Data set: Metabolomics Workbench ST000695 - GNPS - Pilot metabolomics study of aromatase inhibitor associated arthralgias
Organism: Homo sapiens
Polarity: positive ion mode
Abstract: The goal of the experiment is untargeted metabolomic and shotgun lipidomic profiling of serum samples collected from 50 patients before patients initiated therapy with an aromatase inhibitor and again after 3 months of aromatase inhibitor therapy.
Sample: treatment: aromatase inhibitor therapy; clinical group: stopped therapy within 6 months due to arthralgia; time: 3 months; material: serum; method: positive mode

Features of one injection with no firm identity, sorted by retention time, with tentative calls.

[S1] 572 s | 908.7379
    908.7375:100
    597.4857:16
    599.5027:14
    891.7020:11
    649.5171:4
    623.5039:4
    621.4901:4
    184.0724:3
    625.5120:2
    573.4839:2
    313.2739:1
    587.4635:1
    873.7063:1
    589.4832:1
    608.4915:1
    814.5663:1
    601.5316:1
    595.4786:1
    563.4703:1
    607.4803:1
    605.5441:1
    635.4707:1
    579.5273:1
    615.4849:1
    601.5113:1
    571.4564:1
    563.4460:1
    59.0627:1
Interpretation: Likely formula C57H94O7 ([M+NH4]+, ion C57H98NO7+).
Peak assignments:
- 184.0724: C9H12O4+•
- 313.2739: C19H37O3+
- 563.4703: C35H63O5+
- 589.4832: C37H65O5+
- 597.4857: C39H65O4+
- 599.5027: C39H67O4+
- 608.4915: C36H66NO6+
- 621.4901: C41H65O4+
- 623.5039: C41H67O4+
- 625.5120: C40H67NO4+•
- 635.4707: C41H63O5+
- 649.5171: C43H69O4+
- 908.7375: precursor

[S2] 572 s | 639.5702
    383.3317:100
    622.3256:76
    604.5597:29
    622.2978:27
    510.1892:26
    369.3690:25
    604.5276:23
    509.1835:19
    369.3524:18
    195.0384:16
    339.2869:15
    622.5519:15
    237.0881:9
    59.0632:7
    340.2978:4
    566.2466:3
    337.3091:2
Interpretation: Best ion formula, uncertain: C43H75O3+. A better scan would help confirm this.

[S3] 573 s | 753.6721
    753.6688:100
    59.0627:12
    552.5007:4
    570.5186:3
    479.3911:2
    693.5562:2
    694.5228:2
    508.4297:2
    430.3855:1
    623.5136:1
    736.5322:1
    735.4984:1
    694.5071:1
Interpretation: Best ion formula, uncertain: C45H89N2O6+. This ion alone may not settle the call.
